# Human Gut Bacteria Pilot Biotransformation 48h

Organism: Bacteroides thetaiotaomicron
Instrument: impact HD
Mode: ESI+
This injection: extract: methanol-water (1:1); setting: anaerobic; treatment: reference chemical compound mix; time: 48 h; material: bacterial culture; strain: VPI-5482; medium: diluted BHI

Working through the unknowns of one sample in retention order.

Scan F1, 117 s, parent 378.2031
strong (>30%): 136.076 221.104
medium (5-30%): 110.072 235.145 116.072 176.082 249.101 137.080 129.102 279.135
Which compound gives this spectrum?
Tentatively Tyr-Val-Pro, CC(C)C(NC(=O)C(N)Cc1ccc(O)cc1)C(=O)N1CCCC1C(=O)O or a related isomer (C19H27N3O5, [M+H]+). Class: Carboxylic acids and derivatives.
Possible structures for C19H27N3O5 [M+H]+ (probability): Tyr-Val-Pro, CC(C)C(NC(=O)C(N)Cc1ccc(O)cc1)C(=O)N1CCCC1C(=O)O: 0.52 | Val-Tyr-Pro, CC(C)C(N)C(=O)NC(Cc1ccc(O)cc1)C(=O)N1CCCC1C(=O)O: 0.12 | other: 0.36

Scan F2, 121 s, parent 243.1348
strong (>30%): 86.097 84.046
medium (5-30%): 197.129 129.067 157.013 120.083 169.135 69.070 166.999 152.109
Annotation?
Mass differences fit CH2O2 to 197.129, C2H2O3 to 169.135. Likely formula C11H18N2O4 ([M+H]+, ion C11H19N2O4+). Class: Carboxylic acids and derivatives. A better scan would help confirm this.
Possible structures (probability): Pyroglutamylleucine, CC(C)CC(NC(=O)C1CCC(=O)N1)C(=O)O as [M+H]+: 0.14 | gamma-Glu-Ile, CCC(C)C(NC(=O)CCC(N)C(=O)O)C(=O)O as [M+H-H2O]+: 0.06 | PyroglutamylIsoleucine, CCC(C)C(NC(=O)C1CCC(=O)N1)C(=O)O as [M+H]+: 0.04 | other: 0.76

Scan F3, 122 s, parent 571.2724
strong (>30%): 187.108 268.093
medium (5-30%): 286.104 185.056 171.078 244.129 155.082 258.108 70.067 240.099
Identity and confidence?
Likely formula C24H38N6O10 ([M+H]+, ion C24H39N6O10+). A better scan would help confirm this.

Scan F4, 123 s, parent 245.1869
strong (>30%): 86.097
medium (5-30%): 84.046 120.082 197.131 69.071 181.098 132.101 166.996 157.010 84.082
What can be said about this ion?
[M+H]+ of C12H24N2O3; probably H-Ile-Leu-OH, CCC(C)C(N)C(=O)NC(CC(C)C)C(=O)O or a near isomer. Class: Carboxylic acids and derivatives. A better scan would help confirm this.
Possible structures for C12H24N2O3 [M+H]+ (probability): Leucylleucine, CC(C)CC(N)C(=O)NC(CC(C)C)C(=O)O: 0.30 | H-Leu-Ile-OH, CCC(C)C(NC(=O)C(N)CC(C)C)C(=O)O: 0.07 | H-Ile-Leu-OH, CCC(C)C(N)C(=O)NC(CC(C)C)C(=O)O: 0.05 | Isoleucylisoleucine, CCC(C)C(N)C(=O)NC(C(=O)O)C(C)CC: 0.03 | other: 0.55

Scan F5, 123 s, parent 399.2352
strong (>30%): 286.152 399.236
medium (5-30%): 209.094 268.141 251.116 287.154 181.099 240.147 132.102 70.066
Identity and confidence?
Probably not a sample metabolite as such: magnesium adduct ion, MgC18H35N2O6+.

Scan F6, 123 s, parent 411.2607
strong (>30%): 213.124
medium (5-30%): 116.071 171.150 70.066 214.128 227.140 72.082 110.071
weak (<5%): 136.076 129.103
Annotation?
Main product ions: 213.124 C10H17N2O3+, 116.071 C5H10NO2+. [M+H]+ of C20H34N4O5; probably CC(C)C(N)C(=O)NC(C(=O)N1CCCC1C(=O)N1CCCC1C(=O)O)C(C)C or a near isomer. Class: Polypeptides.
Possible structures for C20H34N4O5 [M+H]+ (probability): CC(C)C(N)C(=O)NC(C(=O)N1CCCC1C(=O)N1CCCC1C(=O)O)C(C)C: 0.73 | other: 0.27

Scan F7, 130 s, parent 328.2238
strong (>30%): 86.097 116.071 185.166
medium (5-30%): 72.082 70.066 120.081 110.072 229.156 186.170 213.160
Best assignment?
Fragments: 185.166 C10H21N2O+, 116.071 C5H10NO2+, 86.097 C5H12N+, 72.082 C4H10N+. Tentatively Leu-Val-Pro, CC(C)CC(N)C(=O)NC(C(=O)N1CCCC1C(=O)O)C(C)C or a related isomer (C16H29N3O4, [M+H]+). Class: Carboxylic acids and derivatives.
Possible structures for C16H29N3O4 [M+H]+ (probability): Ile-Val-Pro, CCC(C)C(N)C(=O)NC(C(=O)N1CCCC1C(=O)O)C(C)C: 0.10 | Val-Ile-Pro, CCC(C)C(NC(=O)C(N)C(C)C)C(=O)N1CCCC1C(=O)O: 0.08 | Leu-Val-Pro, CC(C)CC(N)C(=O)NC(C(=O)N1CCCC1C(=O)O)C(C)C: 0.06 | Val-Leu-Pro, CC(C)CC(NC(=O)C(N)C(C)C)C(=O)N1CCCC1C(=O)O: 0.04 | other: 0.72

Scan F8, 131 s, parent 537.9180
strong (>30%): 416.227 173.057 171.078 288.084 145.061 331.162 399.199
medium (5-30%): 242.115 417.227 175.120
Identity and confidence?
By mass alone: 173.057 C6H9N2O4+, 171.078 C7H11N2O3+, 145.061 C5H9N2O3+.
